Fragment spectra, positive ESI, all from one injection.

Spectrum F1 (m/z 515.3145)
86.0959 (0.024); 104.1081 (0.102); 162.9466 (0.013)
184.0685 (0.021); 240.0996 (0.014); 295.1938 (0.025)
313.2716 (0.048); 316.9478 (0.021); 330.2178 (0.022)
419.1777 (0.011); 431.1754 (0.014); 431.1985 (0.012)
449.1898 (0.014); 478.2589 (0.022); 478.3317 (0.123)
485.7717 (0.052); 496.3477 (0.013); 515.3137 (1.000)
Fragments with one fitting formula: 104.1081 C5H14NO+, 86.0959 C5H12N+. Commonly read as 104.1081 (choline), 86.0959 (leucine or isoleucine immonium), though other structures fit. Retention 100 s.

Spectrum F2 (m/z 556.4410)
89.0606 (0.070) = C4H9O2+; 133.0858 (0.124) = C6H13O3+; 177.1121 (0.070) = C8H17O4+
184.0727 (0.009); 221.1391 (0.020) = C10H21O5+; 265.1652 (0.010)
283.1740 (0.017); 327.1996 (0.021) = C14H31O8+; 353.2191 (0.007)
371.2282 (0.465) = C16H35O9+ (loss of C12H27N); 480.3336 (0.009); 497.3450 (0.012)
498.3463 (0.111); 521.4209 (0.009); 526.3042 (0.008)
539.4170 (0.068) = C28H59O9+ (loss of NH3); 554.6909 (0.006); 556.4431 (1.000) = C28H62NO9+ precursor
Tentatively Octaethylene glycol monododecyl ether, CCCCCCCCCCCCOCCOCCOCCOCCOCCOCCOCCOCCO or a related isomer (C28H58O9, [M+NH4]+). Likely class: Organooxygen compounds. Confidence 0.59. Retention 100 s.
Structure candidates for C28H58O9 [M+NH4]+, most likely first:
Octaethylene glycol monododecyl ether, CCCCCCCCCCCCOCCOCCOCCOCCOCCOCCOCCOCCO, p=0.59
CCCCCCCCCCC(C)OCCOCCOCCOCCOCCOCCOCCOCCO (in silico), p=0.03
not listed, p=0.38

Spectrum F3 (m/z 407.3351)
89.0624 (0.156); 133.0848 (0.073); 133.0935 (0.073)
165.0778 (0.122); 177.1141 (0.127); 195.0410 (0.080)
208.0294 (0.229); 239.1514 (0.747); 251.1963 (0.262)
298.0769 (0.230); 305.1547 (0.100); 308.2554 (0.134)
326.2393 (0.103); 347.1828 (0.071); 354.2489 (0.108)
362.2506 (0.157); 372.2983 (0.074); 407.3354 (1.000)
The ion is C22H47O6+. A better scan would help confirm this. Retention 107 s.

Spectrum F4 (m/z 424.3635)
89.0607 (0.156); 133.0858 (0.232); 151.0959 (0.021)
177.1124 (0.064); 195.1225 (0.027); 239.1491 (1.000) = C10H23O6+ (loss of C12H27N)
407.3367 (0.451) = C22H47O6+ (loss of NH3); 424.3641 (0.632) = C22H50NO6+ precursor
Likely Laureth-5, CCCCCCCCCCCCOCCOCCOCCOCCOCCO or a close isomer (C22H46O6, [M+NH4]+). Likely class: Organooxygen compounds. Confidence 0.78. Retention 107 s.
Structure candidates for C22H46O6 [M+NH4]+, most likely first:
Laureth-5, CCCCCCCCCCCCOCCOCCOCCOCCOCCO, p=0.78
CCCCCCCCCCC(C)OCCOCCOCCOCCOCCO, p=0.04
not listed, p=0.18

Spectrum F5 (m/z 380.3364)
89.0611 (0.197); 107.0720 (0.019); 133.0865 (0.197)
151.0972 (0.047) = C6H15O4+; 177.1127 (0.059); 195.1236 (1.000) = C8H19O5+ (loss of C12H27N)
320.1984 (0.040); 363.3116 (0.613) = C20H43O5+ (loss of NH3); 380.3390 (0.250) = C20H46NO5+ precursor
Likely 3,6,9,12-Tetraoxatetracosan-1-ol, CCCCCCCCCCCCOCCOCCOCCOCCO or a close isomer (C20H42O5, [M+NH4]+). Likely class: Organooxygen compounds. Confidence 0.79. Retention 112 s.
Structure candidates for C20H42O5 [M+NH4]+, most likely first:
3,6,9,12-Tetraoxatetracosan-1-ol, CCCCCCCCCCCCOCCOCCOCCOCCO, p=0.79
2-[2-[2-[2-(3-methylundecoxy)ethoxy]ethoxy]ethoxy]ethanol, CCCCCCCCC(C)CCOCCOCCOCCOCCO, p=0.04
not listed, p=0.17

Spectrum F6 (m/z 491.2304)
117.0103 (0.040); 135.0197 (0.015); 147.0233 (0.030)
159.0197 (0.039); 165.0304 (0.077) = C5H10O4P+; 183.0426 (0.188)
211.1321 (0.013); 215.0862 (0.017); 229.0014 (0.439) = C5H11O6P2+
315.1336 (0.015); 359.1788 (0.022); 379.1042 (0.097)
379.1263 (0.023); 417.1583 (0.027); 417.1714 (0.012)
431.2025 (0.024); 435.1721 (1.000) = C19H33O7P2+ (loss of C4H8); 491.2337 (0.254) = C23H41O7P2+ precursor
Ion formula probably C23H41O7P2+. Likely class: Benzene and substituted derivatives. Confidence 0.59. Retention 112 s.

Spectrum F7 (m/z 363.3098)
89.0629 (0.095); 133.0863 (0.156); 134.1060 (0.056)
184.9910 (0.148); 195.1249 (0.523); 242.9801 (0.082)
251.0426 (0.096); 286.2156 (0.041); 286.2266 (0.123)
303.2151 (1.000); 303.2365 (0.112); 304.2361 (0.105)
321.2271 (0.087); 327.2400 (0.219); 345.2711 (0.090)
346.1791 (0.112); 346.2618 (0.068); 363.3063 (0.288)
Ion formula probably C20H43O5+. A better scan would help confirm this. Much of the strong signal is not assigned to this ion. Retention 115 s.

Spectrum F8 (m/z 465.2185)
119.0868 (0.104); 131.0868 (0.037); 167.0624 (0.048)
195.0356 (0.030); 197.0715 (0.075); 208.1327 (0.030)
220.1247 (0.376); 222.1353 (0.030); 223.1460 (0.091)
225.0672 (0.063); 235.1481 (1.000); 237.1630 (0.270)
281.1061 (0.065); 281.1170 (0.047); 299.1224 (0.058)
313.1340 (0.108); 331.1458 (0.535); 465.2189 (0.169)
Fragments with one fitting formula: 119.0868 C9H11+. Ranked ion formulas (unconfirmed): C27H33N2O3S+, score 0.12. Retention 119 s.

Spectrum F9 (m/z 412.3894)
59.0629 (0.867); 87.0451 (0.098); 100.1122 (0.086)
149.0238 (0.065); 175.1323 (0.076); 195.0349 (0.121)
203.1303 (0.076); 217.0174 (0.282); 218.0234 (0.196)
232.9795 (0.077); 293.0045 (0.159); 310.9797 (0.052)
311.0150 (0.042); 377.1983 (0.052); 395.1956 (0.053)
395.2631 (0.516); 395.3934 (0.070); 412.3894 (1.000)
Fragments with one fitting formula: 100.1122 C6H14N+, 87.0451 C4H7O2+. Retention 120 s.

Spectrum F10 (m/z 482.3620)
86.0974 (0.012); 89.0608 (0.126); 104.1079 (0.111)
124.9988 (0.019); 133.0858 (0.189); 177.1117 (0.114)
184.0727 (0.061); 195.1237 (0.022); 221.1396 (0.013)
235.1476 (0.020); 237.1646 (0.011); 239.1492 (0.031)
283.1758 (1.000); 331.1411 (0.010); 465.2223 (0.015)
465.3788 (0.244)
Ion formula probably C24H53NO6P+. Retention 122 s.

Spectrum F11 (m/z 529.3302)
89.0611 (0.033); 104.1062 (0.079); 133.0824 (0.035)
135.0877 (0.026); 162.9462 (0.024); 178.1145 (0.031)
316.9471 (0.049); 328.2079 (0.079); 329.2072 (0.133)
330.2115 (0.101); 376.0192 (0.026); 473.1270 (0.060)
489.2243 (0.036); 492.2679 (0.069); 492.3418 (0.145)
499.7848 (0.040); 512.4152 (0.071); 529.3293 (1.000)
Fragments with one fitting formula: 104.1062 C5H14NO+. Commonly read as 104.1062 (choline), though other structures fit. Retention 123 s.

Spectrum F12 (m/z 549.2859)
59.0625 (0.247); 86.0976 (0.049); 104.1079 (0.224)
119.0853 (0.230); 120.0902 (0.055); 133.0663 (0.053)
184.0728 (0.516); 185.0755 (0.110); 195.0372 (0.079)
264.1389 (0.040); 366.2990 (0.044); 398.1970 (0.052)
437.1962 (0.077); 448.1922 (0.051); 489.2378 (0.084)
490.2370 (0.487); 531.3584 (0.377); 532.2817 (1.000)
Fragments with one fitting formula: 119.0853 C9H11+, 104.1079 C5H14NO+. Commonly read as 104.1079 (choline), though other structures fit. Retention 123 s.

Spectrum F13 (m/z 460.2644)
59.0627 (0.013); 111.0521 (0.017); 119.0856 (0.378) = C9H11+
135.0811 (0.125) = C9H11O+; 281.1387 (0.067) = C15H21O5+ (loss of C11H17NO); 313.2753 (0.014)
400.2055 (0.024); 402.0711 (0.020); 403.0711 (0.016)
415.2131 (0.598) = C24H31O6+ (loss of C2H7N); 417.2343 (0.042); 419.1198 (0.028)
421.0988 (0.016); 425.3378 (0.025); 425.3538 (0.012)
437.1398 (0.021); 443.2654 (0.017); 460.2693 (1.000) = C26H38NO6+ precursor
Ion formula probably C26H38NO6+. Confidence 0.59. Retention 126 s.

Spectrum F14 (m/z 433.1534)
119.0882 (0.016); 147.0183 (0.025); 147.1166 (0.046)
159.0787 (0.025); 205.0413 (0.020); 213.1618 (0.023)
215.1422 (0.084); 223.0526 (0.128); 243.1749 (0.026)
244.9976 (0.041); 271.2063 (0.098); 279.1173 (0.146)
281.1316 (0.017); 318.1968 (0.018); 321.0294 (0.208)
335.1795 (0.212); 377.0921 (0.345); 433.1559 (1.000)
Precursor loses C4H8 to 377.0921, H3PO4 to 335.1795. Fragments with one fitting formula: 147.1166 C11H15+. Ranked ion formulas (unconfirmed): C24H27NaO4P+, score 0.10. Retention 127 s.

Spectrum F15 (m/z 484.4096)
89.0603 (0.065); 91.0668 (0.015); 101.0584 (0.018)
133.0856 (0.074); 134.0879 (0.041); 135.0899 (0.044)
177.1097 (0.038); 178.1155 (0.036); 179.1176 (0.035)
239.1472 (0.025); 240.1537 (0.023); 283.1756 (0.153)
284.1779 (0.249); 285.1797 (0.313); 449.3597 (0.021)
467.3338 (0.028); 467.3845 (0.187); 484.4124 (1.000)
Ion formula probably C25H56NO7+. The selected precursor is its M+2 isotope peak. Retention 127 s.

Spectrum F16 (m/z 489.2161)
57.0733 (0.013); 117.0098 (0.014); 129.0107 (0.012)
147.0197 (0.126) = C5H8O3P+; 147.1164 (0.017); 165.0300 (0.020)
175.0124 (0.032); 223.0514 (0.013); 239.0472 (0.012)
241.0620 (0.040); 244.9955 (0.035); 321.0294 (0.406) = C11H15O7P2+ (loss of C12H24)
335.1701 (0.017); 347.0858 (0.023); 377.0914 (1.000) = C15H23O7P2+ (loss of C8H16)
415.1456 (0.015); 433.1543 (0.932) = C19H31O7P2+ (loss of C4H8); 489.2165 (0.569) = C23H39O7P2+ precursor
Ion formula probably C23H39O7P2+. Another ion of the same compound would help confirm this. Confidence 0.80. Retention 128 s.

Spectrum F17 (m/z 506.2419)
147.0199 (0.091) = C5H8O3P+; 165.0293 (0.010); 175.0147 (0.015)
215.1423 (0.019); 223.0511 (0.041); 241.0618 (0.026)
271.2049 (0.039); 279.1135 (0.045); 321.0295 (0.387) = C11H15O7P2+ (loss of C12H27N)
335.1778 (0.110); 377.0922 (0.997) = C15H23O7P2+ (loss of C8H19N); 433.1551 (1.000) = C19H31O7P2+ (loss of C4H11N)
489.2172 (0.823) = C23H39O7P2+ (loss of NH3); 506.2430 (0.183) = C23H42NO7P2+ precursor
C23H42NO7P2+; most likely C23H38O7P2 as [M+NH4]+. No structure assigned. Confidence 0.81. Retention 128 s.
Structure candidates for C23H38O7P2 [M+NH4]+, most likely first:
CC(C)(C)c1cc(C(C)(C)C)c(OP2OCC3(CO2)COP(=O)(O)OC3)c(C(C)(C)C)c1 (in silico), p=0.18
not listed, p=0.82

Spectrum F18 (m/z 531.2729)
91.0552 (0.009); 117.0691 (0.010); 119.0854 (0.483) = C9H11+
133.0648 (0.083) = C9H9O+; 135.0819 (0.006); 217.1200 (0.007)
235.1473 (0.030) = C18H19+; 237.1642 (0.012); 243.1011 (0.016)
261.1120 (0.010); 263.1273 (0.036) = C15H19O4+; 277.1065 (0.007)
307.1171 (0.039) = C16H19O6+; 397.2030 (0.060) = C24H29O5+ (loss of C9H10O); 411.1812 (0.048) = C24H27O6+ (loss of C9H12)
472.2918 (0.011); 529.5691 (0.010); 531.2740 (1.000) = C33H39O6+ precursor
Ion formula probably C33H39O6+. Another ion of the same compound would help confirm this. Confidence 0.87. Retention 128 s.

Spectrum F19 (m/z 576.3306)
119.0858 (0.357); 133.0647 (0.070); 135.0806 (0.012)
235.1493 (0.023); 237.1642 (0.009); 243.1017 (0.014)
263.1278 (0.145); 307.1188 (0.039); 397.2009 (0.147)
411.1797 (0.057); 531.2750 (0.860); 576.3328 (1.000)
Precursor loses C2H7N to 531.2750. Fragments with one fitting formula: 119.0858 C9H11+. Ranked ion formulas (unconfirmed): C35H46NO6+, score 0.20; C28H51NO9P+, score 0.09. Retention 129 s.

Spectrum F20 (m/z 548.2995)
111.0443 (0.013); 119.0859 (0.655) = C9H11+; 129.0547 (0.012)
133.0651 (0.140) = C9H9O+; 135.0802 (0.024); 199.1120 (0.011)
235.1480 (0.036); 237.1637 (0.014); 243.1022 (0.024)
261.1125 (0.015); 263.1285 (0.224) = C15H19O4+; 279.1243 (0.012)
307.1185 (0.072) = C16H19O6+; 397.2020 (0.213) = C24H29O5+ (loss of C9H13NO); 411.1809 (0.116) = C24H27O6+ (loss of C9H15N)
529.5740 (0.015); 531.2742 (1.000) = C33H39O6+ (loss of NH3); 548.2994 (0.244) = C33H42NO6+ precursor
C33H42NO6+; most likely C33H38O6 as [M+NH4]+. No structure assigned. Confidence 0.90. Retention 130 s.

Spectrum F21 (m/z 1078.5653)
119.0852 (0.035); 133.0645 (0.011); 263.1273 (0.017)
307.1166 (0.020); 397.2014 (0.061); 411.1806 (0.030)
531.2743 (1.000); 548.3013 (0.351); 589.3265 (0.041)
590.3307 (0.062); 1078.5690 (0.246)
Ion formula probably C66H80NO12+. Another ion of the same compound would help confirm this. Much of the strong signal is not assigned to this ion. Retention 131 s.

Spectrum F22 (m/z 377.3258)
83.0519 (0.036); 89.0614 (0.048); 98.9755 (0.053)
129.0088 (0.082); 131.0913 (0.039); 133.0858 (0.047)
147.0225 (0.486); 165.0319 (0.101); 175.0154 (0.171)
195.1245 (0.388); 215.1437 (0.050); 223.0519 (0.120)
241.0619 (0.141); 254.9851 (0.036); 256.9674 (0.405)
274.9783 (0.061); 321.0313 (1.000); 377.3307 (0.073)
Ion formula probably C21H45O5+. Retention 132 s.

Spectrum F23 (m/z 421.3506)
89.0623 (0.110); 133.0859 (0.156); 136.9854 (0.068)
177.1181 (0.103); 185.0879 (0.079); 186.0848 (0.053)
195.1201 (0.027); 198.9577 (0.123); 239.1480 (1.000) = C10H23O6+ (loss of C13H26)
257.0035 (0.187); 300.9866 (0.067); 320.1921 (0.104)
421.3452 (0.273)
C23H49O6+; most likely C23H48O6 as [M+H]+. No structure assigned. A better scan would help confirm this. Confidence 0.73. Retention 133 s.
Structure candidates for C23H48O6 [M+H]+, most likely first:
2-[2-[2-[2-(2-tridecoxyethoxy)ethoxy]ethoxy]ethoxy]ethanol, CCCCCCCCCCCCCOCCOCCOCCOCCOCCO, p=0.12
CCCCCCCCCC(CCC)OCCOCCOCCOCCOCCO, p=0.03
not listed, p=0.85

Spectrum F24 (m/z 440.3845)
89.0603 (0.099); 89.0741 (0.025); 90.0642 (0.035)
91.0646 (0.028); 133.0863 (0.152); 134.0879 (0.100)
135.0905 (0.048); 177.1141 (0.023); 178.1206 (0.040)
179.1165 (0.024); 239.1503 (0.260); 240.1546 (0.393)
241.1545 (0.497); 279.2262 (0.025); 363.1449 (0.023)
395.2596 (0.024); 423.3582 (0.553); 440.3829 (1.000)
Ion formula probably C23H52NO6+. The selected precursor is its M+2 isotope peak. Retention 133 s.

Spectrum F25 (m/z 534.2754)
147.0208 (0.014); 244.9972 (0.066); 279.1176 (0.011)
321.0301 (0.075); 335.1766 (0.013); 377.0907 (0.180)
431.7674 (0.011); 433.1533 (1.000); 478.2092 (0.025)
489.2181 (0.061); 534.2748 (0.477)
Ranked ion formulas (unconfirmed): C29H41KN3O4+, score 0.43. Retention 134 s.

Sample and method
Organism: Homo sapiens
Study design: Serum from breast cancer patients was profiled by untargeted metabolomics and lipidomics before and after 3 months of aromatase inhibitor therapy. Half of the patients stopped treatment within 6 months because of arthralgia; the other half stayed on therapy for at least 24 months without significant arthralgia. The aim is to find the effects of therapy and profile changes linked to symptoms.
Treatment: aromatase inhibitor therapy
Material: serum
Time: 3 months
Method: positive mode
Clinical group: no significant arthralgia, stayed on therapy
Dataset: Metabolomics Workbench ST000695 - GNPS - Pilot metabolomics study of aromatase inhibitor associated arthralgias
